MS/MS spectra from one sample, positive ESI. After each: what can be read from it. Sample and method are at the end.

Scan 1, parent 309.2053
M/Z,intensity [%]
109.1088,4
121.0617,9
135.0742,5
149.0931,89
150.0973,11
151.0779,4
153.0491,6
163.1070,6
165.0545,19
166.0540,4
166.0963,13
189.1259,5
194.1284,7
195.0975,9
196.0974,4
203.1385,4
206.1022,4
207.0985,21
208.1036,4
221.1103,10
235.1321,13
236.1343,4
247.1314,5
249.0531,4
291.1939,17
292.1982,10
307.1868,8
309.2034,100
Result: Ion C16H30NaO4+, likely [M+Na]+ of C16H30O4; structure open. A better scan would help confirm this. Estimated probability 0.74. Observed at 296 s.
Peaks: 309.2034 C16H30NaO4+ precursor; 291.1939 C16H28NaO3+ (loss of H2O); 235.1321 C12H20NaO3+ (loss of C4H10O); 207.0985 C10H16NaO3+; 203.1385 C12H20NaO+; 195.0975 C9H16NaO3+; 149.0931 C8H14NaO+; 121.0617 C6H10NaO+

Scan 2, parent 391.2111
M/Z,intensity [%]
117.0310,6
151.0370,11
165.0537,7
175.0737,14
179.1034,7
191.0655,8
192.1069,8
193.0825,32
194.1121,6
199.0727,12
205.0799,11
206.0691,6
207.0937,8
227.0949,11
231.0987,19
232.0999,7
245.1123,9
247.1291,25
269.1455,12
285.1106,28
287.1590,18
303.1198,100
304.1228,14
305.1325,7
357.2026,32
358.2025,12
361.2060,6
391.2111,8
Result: Ion formula probably C20H32NaO6+. This ion alone may not settle the call. Estimated probability 0.57. Observed at 248 s.
Peaks: 391.2111 C20H32NaO6+ precursor; 305.1325 C15H22NaO5+ (loss of C5H10O); 303.1198 C15H20NaO5+ (loss of C5H12O); 287.1590 C16H24NaO3+; 247.1291 C13H20NaO3+; 245.1123 C13H18NaO3+; 231.0987 C12H16NaO3+; 199.0727 C11H12NaO2+; 193.0825 C9H14NaO3+; 191.0655 C9H12NaO3+; 179.1034 C9H16NaO2+; 117.0310 C6H6NaO+

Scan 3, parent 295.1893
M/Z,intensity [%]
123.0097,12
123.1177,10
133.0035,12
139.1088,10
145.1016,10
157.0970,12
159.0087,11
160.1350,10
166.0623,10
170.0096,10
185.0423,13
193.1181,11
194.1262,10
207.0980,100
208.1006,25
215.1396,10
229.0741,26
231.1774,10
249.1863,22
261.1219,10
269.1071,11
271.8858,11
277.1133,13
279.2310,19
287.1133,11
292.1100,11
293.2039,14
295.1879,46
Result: Ion formula probably C17H27O4+. A better scan would help confirm this. Much of the strong signal is not assigned to this ion. Observed at 262 s.

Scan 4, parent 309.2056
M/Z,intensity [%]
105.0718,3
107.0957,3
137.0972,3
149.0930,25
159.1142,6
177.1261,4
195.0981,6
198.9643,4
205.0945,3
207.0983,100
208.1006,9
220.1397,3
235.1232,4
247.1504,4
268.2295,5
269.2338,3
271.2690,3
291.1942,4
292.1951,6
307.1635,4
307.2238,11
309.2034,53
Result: Ion C16H30NaO4+, likely [M+Na]+ of C16H30O4; structure open. A better scan would help confirm this. Estimated probability 0.77. Observed at 318 s.
Peaks: 309.2034 C16H30NaO4+ precursor; 207.0983 C10H16NaO3+; 195.0981 C9H16NaO3+; 177.1261 C10H18NaO+; 149.0930 C8H14NaO+

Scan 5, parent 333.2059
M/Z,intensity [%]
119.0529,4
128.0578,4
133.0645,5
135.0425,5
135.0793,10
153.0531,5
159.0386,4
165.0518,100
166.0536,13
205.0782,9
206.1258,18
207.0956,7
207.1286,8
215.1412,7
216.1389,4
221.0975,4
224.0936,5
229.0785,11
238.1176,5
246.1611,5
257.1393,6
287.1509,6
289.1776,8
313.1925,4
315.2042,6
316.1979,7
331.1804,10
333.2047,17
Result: Ion formula probably C18H30NaO4+. A better scan would help confirm this. Estimated probability 0.64. Observed at 343 s.
Peaks: 333.2047 C18H30NaO4+ precursor; 165.0518 C7H10NaO3+; 133.0645 C9H9O+

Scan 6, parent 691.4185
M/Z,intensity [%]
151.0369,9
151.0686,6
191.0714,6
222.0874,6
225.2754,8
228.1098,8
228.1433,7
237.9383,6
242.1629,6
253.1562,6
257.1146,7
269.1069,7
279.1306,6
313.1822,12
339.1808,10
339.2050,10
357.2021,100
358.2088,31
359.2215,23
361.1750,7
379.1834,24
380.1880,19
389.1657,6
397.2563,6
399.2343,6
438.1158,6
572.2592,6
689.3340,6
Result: Ion formula probably C40H60NaO8+. Estimated probability 0.56. Observed at 348 s.
Peaks: 379.1834 C22H28NaO4+; 361.1750 C22H26NaO3+; 191.0714 C11H11O3+; 151.0369 C6H8NaO3+

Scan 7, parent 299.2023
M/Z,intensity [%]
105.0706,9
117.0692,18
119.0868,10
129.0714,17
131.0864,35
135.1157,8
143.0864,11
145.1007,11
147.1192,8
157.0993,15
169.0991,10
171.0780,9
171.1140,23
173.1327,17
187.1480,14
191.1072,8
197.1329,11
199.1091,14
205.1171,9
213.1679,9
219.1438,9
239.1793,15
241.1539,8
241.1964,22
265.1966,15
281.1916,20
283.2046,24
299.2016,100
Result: Ion formula probably C20H27O2+. Estimated probability 0.90. Observed at 349 s.
Peaks: 299.2016 C20H27O2+ precursor; 281.1916 C20H25O+ (loss of H2O); 241.1964 C18H25+ (loss of C2H2O2); 239.1793 C18H23+ (loss of C2H4O2); 197.1329 C15H17+; 191.1072 C12H15O2+; 187.1480 C14H19+; 173.1327 C13H17+; 169.0991 C13H13+; 157.0993 C12H13+; 145.1007 C11H13+; 143.0864 C11H11+; 135.1157 C10H15+; 131.0864 C10H11+; 129.0714 C10H9+; 119.0868 C9H11+; 117.0692 C9H9+; 105.0706 C8H9+

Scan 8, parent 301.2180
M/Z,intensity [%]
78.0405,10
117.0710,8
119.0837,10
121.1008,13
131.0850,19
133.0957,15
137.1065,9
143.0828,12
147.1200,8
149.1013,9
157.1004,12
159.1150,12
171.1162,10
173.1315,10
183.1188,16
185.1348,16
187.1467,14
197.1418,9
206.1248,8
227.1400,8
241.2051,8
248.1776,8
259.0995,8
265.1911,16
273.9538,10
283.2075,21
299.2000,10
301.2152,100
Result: Ion formula probably C20H29O2+. Observed at 321 s.

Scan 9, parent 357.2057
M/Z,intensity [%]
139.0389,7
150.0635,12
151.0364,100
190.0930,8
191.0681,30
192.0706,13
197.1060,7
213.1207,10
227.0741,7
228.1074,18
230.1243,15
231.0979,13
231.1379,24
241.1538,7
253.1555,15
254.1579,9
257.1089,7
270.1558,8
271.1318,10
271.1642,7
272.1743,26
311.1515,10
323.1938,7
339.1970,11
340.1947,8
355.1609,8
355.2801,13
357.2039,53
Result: Ion formula probably C20H30NaO4+. A better scan would help confirm this. Estimated probability 0.75. Observed at 346 s.
Peaks: 357.2039 C20H30NaO4+ precursor; 271.1642 C16H24NaO2+ (loss of C4H6O2); 241.1538 C15H22NaO+; 231.0979 C12H16NaO3+; 151.0364 C6H8NaO3+; 139.0389 C7H7O3+

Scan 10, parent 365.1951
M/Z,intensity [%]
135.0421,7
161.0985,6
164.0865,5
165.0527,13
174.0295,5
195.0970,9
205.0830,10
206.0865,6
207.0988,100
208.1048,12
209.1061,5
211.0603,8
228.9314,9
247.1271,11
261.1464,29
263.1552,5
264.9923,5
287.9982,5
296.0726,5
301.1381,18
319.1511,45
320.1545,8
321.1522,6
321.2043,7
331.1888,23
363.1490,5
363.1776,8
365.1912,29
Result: Ion C18H30NaO6+, likely [M+Na]+ of C18H30O6; structure open. A better scan would help confirm this. Estimated probability 0.82. Observed at 205 s.
Peaks: 365.1912 C18H30NaO6+ precursor; 321.2043 C17H30NaO4+ (loss of CO2); 319.1511 C16H24NaO5+ (loss of C2H6O); 211.0603 C10H11O5+; 207.0988 C10H16NaO3+; 205.0830 C10H14NaO3+; 195.0970 C9H16NaO3+

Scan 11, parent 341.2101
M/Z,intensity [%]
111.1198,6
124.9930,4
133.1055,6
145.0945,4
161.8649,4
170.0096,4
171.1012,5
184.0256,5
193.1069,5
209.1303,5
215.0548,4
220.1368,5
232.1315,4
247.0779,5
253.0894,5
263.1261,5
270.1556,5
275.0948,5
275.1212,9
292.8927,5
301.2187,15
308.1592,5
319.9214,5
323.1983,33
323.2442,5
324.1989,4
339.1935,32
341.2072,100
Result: Ion formula probably C22H29O3+. A better scan would help confirm this. Observed at 319 s.

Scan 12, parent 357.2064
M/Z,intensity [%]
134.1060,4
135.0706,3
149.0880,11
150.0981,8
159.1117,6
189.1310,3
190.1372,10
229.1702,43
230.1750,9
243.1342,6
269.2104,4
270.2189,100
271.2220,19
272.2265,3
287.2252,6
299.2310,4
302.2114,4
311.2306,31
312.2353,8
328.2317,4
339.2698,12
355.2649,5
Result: Ion formula probably C20H30NaO4+. A better scan would help confirm this. Observed at 312 s.

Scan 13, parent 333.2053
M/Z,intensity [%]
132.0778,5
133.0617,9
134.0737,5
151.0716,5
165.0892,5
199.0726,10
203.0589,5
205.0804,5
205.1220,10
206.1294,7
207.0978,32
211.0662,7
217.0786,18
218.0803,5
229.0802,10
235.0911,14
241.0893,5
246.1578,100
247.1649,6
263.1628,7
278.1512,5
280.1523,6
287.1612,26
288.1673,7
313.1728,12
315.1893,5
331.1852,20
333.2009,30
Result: Ion formula probably C18H30NaO4+. A better scan would help confirm this. Estimated probability 0.80. Observed at 304 s.
Peaks: 333.2009 C18H30NaO4+ precursor; 315.1893 C18H28NaO3+ (loss of H2O); 287.1612 C16H24NaO3+ (loss of C2H6O); 247.1649 C14H24NaO2+ (loss of C4H6O2); 207.0978 C10H16NaO3+; 151.0716 C7H12NaO2+; 133.0617 C7H10NaO+

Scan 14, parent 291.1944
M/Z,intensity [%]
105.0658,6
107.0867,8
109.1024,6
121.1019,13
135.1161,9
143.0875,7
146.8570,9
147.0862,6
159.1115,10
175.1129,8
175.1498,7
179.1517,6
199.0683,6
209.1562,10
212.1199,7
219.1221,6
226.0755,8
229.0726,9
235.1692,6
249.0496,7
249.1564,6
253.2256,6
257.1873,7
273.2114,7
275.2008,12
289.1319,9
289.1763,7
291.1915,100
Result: Ion formula probably C16H28NaO3+. This ion alone may not settle the call. Observed at 300 s.

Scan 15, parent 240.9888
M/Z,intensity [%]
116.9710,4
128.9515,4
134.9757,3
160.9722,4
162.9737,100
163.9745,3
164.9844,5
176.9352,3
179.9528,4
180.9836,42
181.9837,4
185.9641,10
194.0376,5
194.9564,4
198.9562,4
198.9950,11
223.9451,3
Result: Reads as inorganic or metal-containing ion. Estimated probability 0.80. Observed at 63 s.

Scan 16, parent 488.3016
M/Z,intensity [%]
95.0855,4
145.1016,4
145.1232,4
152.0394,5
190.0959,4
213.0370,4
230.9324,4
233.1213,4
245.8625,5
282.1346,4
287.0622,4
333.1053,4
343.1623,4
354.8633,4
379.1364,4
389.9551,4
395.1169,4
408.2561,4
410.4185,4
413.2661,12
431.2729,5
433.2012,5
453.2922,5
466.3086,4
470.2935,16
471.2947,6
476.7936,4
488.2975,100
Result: Ion formula probably C26H43NNaO6+. A better scan would help confirm this. Observed at 183 s.

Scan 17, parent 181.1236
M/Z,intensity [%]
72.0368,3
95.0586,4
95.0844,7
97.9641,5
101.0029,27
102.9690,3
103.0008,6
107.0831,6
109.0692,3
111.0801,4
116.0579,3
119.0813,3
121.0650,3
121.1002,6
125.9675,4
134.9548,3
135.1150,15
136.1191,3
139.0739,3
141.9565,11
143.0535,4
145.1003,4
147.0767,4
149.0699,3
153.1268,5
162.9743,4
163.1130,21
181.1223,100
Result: The ion is C11H17O2+. Observed at 196 s.

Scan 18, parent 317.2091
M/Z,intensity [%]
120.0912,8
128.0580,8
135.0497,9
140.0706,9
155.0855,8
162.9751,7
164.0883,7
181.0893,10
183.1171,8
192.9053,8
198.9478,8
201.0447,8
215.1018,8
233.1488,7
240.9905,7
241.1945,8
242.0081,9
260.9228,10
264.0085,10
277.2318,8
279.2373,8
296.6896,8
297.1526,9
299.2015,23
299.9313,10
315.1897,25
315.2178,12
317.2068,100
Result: Ion formula probably C20H29O3+. A better scan would help confirm this. Observed at 280 s.

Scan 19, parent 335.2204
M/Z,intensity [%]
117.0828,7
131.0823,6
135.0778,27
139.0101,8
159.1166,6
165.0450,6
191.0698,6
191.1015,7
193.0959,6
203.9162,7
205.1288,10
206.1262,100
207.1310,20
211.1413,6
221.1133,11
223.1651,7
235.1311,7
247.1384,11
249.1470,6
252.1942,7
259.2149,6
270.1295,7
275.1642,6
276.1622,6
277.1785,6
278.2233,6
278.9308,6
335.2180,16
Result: Ion C18H32NaO4+, likely [M+Na]+ of C18H32O4; structure open. A better scan would help confirm this. Estimated probability 0.87. Observed at 346 s.
Peaks: 335.2180 C18H32NaO4+ precursor; 275.1642 C15H24NaO3+ (loss of C3H8O); 235.1311 C12H20NaO3+; 223.1651 C12H24NaO2+; 221.1133 C11H18NaO3+; 191.0698 C9H12NaO3+; 159.1166 C12H15+; 135.0778 C7H12NaO+

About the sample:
Source: Cyanobacteria
Mass spectrometer: maXis
Preparation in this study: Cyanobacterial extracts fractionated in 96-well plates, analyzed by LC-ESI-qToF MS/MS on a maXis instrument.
Sample metadata: method: LC-ESI-qToF MS/MS, maXis
Data set: Cyanobacteria
